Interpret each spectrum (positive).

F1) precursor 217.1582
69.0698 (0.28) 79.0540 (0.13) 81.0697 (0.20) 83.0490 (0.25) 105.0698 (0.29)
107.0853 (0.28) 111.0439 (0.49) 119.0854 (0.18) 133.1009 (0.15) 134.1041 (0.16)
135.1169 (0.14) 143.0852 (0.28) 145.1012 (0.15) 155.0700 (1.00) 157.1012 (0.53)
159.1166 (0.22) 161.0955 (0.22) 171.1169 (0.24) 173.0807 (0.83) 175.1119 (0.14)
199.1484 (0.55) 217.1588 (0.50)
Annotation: Mass differences fit H2O to 199.1484, C3H6 to 175.1119, C2H6O to 171.1169, C4H8 to 161.0955. The ion is C15H21O+. Estimated probability 0.99. tR 595 s.

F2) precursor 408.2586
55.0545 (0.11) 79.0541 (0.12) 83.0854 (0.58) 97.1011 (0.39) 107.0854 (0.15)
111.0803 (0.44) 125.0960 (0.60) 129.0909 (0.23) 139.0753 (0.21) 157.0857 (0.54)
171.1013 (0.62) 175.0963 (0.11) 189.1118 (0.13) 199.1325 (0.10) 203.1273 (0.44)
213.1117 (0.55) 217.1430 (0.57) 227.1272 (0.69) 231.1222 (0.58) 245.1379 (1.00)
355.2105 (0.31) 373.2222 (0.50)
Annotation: Mass differences fit H2O + NH3 to 373.2222. Tentative composition C19H38NO8+. Estimated probability 0.63. tR 591 s.

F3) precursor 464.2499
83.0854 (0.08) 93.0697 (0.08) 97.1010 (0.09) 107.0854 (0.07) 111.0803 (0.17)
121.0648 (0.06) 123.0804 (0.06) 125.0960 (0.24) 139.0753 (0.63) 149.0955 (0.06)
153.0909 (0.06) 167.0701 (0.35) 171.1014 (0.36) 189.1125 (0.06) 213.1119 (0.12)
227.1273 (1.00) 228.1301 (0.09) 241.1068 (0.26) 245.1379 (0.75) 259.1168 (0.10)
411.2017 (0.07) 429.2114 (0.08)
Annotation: Low-mass fragments fit 171.1014 C9H15O3+, 125.0960 C8H13O+, 111.0803 C7H11O+. Tentative formulas, best first: C21H38NO10+, score 0.28. tR 588 s.

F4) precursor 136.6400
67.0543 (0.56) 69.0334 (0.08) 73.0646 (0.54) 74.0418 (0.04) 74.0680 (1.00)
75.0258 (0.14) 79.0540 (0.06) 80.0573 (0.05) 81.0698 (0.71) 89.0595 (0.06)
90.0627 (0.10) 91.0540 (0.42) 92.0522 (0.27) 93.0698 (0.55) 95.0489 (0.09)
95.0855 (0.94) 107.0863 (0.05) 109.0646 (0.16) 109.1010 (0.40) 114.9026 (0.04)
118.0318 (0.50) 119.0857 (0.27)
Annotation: No annotation. tR 595 s.

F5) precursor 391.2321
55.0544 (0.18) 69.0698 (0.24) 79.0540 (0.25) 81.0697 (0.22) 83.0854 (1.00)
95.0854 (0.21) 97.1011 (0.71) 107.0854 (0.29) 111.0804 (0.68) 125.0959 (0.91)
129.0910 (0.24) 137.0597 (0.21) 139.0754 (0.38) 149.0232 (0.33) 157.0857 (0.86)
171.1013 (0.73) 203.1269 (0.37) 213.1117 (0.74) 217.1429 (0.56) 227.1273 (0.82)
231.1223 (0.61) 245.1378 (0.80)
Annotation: Tentative composition C19H35O8+. tR 591 s.

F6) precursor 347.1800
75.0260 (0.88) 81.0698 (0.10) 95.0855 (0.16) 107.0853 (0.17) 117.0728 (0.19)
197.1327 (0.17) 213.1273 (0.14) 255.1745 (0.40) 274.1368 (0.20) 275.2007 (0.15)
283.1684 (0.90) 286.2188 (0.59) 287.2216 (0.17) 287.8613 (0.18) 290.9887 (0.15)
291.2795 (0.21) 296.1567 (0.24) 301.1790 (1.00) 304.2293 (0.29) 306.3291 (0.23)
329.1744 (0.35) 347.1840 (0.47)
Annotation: Low-mass fragments fit 107.0853 C8H11+, 95.0855 C7H11+, 81.0698 C6H9+. tR 594 s.

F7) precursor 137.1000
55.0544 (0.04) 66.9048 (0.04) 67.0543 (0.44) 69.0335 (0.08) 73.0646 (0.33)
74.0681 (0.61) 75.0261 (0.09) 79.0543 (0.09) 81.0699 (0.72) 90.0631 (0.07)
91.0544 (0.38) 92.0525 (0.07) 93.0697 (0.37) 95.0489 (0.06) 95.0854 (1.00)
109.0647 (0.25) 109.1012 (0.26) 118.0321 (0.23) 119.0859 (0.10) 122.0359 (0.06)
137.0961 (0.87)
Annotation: Unassigned. tR 596 s.

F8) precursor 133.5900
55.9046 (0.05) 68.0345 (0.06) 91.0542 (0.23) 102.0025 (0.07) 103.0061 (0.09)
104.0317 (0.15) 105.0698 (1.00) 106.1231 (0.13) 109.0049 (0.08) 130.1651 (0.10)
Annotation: No annotation. tR 595 s.

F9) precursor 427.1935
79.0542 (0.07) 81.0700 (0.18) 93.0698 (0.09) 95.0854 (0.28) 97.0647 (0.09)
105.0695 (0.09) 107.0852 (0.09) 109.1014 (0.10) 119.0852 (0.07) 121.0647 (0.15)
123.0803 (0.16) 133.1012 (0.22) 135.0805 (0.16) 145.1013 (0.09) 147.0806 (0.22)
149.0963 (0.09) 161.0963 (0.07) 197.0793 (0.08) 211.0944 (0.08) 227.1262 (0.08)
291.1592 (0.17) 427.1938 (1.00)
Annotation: Tentative composition C19H32NaO9+. tR 593 s.

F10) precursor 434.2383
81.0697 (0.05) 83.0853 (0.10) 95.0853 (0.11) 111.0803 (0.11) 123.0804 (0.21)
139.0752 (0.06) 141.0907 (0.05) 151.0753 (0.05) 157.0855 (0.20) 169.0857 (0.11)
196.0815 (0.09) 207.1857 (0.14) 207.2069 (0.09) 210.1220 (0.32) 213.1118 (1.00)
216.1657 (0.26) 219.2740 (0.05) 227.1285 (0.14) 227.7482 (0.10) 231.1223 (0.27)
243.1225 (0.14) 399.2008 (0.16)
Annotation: Mass differences fit H2O + NH3 to 399.2008. Low-mass fragments fit 157.0855 C8H13O3+, 123.0804 C8H11O+, 95.0853 C7H11+. tR 591 s.

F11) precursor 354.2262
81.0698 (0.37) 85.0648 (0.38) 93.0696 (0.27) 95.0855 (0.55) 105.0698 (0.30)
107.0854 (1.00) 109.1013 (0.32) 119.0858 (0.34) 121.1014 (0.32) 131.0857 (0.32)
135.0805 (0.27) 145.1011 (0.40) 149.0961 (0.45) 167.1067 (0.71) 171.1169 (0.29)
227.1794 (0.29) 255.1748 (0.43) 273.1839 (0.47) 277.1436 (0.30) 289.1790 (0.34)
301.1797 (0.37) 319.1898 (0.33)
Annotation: Mass differences fit H2O + NH3 to 319.1898. Tentative composition C19H32NO5+. Estimated probability 0.66. tR 589 s.

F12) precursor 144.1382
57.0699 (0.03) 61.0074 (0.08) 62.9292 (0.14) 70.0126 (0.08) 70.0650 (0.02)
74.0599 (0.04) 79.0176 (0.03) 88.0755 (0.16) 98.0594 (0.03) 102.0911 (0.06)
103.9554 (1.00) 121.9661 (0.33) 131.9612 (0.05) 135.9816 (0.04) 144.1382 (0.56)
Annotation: Mass differences fit C4H8 to 88.0755. Ion C8H18NO+, likely [M+H]+ of C8H17NO; structure open. Much of the strong signal is not assigned to this ion. tR 596 s.

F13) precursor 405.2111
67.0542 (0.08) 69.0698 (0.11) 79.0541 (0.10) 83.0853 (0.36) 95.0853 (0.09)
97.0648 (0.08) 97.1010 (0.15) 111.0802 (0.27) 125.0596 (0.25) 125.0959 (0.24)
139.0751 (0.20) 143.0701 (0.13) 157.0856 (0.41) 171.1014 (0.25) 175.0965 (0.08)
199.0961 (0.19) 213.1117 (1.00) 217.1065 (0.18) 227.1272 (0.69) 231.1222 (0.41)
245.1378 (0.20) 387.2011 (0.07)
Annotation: Tentative composition C19H33O9+. tR 592 s.

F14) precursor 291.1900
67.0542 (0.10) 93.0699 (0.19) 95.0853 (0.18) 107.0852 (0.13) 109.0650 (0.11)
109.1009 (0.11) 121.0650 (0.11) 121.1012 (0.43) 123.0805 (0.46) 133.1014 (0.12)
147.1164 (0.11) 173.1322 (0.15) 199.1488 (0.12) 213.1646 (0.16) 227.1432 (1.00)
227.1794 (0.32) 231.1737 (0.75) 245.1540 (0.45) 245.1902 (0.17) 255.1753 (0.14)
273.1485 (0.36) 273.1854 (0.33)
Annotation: Low-mass fragments fit 121.1012 C9H13+, 95.0853 C7H11+, 93.0699 C7H9+. tR 594 s.

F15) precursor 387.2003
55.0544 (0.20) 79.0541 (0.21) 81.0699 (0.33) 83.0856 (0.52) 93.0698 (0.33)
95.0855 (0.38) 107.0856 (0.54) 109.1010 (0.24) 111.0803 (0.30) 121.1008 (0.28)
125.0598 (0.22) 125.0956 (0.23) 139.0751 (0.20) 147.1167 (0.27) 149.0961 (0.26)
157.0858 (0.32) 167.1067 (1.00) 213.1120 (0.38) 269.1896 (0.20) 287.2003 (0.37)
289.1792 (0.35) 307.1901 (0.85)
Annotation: Ion C19H31O8+, likely [M+H]+ of C19H30O8; structure open. Estimated probability 0.76. tR 590 s.

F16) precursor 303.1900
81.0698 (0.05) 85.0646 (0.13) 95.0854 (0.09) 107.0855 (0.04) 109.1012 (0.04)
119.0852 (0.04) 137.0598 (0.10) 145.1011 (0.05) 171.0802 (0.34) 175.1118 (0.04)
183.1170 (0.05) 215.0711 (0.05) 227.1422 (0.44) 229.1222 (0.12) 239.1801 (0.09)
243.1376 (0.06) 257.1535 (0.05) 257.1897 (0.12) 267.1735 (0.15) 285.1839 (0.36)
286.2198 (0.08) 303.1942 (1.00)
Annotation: Low-mass fragments fit 145.1011 C11H13+, 95.0854 C7H11+, 85.0646 C5H9O+. tR 595 s.

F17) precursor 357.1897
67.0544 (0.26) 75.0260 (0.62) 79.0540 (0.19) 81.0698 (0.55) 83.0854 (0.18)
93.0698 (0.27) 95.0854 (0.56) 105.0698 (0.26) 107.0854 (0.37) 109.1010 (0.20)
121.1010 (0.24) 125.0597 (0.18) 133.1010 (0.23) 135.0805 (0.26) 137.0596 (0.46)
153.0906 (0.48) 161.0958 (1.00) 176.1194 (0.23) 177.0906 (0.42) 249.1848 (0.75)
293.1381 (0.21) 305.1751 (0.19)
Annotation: Low-mass fragments fit 107.0854 C8H11+, 95.0854 C7H11+, 81.0698 C6H9+. tR 589 s.

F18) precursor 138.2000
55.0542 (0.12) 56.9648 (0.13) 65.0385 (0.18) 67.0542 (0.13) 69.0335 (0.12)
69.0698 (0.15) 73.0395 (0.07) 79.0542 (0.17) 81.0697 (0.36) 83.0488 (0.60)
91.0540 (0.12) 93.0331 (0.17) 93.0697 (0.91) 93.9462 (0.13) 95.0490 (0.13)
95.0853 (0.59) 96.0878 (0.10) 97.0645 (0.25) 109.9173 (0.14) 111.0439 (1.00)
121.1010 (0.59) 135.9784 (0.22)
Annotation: Not annotated. tR 595 s.

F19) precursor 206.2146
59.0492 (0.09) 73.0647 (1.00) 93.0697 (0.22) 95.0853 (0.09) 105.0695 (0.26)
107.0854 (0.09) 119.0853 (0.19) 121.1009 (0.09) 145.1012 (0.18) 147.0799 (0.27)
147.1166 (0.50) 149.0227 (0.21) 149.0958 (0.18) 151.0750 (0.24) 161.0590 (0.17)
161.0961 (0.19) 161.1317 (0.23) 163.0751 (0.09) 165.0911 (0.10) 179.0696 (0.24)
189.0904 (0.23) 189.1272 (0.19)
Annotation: No annotation. tR 592 s.

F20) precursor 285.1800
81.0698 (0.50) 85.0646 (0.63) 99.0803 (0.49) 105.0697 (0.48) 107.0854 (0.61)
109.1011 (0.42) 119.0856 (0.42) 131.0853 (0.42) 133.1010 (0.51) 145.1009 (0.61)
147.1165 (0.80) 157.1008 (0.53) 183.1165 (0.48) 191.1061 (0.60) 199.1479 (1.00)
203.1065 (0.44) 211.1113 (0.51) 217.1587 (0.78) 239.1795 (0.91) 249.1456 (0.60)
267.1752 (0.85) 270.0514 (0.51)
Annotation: Low-mass fragments fit 147.1165 C11H15+, 107.0854 C8H11+, 85.0646 C5H9O+. tR 596 s.

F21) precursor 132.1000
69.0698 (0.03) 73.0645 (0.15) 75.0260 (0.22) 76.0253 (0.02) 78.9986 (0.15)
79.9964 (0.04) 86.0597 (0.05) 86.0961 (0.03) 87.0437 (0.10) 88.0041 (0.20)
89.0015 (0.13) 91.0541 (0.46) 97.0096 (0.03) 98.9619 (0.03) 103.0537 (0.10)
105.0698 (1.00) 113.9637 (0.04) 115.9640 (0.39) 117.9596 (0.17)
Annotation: Low-mass fragments fit 87.0437 C4H7O2+, 86.0597 C4H8NO+, 73.0645 C4H9O+. tR 595 s.

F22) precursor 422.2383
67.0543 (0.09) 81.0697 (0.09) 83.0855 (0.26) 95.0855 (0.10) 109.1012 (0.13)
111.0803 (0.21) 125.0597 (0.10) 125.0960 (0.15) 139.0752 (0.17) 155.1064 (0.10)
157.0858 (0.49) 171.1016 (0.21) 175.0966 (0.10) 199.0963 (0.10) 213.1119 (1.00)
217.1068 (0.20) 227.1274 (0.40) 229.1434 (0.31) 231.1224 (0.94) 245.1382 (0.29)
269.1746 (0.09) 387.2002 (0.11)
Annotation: Mass differences fit H2O + NH3 to 387.2002. Tentative composition C19H36NO9+. tR 590 s.

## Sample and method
Organisms in the study include: Bacteria, Fungi
Instrument: Q Exactive Plus
Preparation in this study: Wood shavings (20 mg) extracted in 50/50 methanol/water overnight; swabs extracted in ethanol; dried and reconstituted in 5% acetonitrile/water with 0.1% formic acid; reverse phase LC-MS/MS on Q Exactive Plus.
Method: reverse phase LC-MS/MS, Q Exactive Plus
Extract: 50% methanol soak
Material: wood shavings extract
Project: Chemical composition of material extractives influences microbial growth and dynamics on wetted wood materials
Tags: metabolomics, built environment, wood
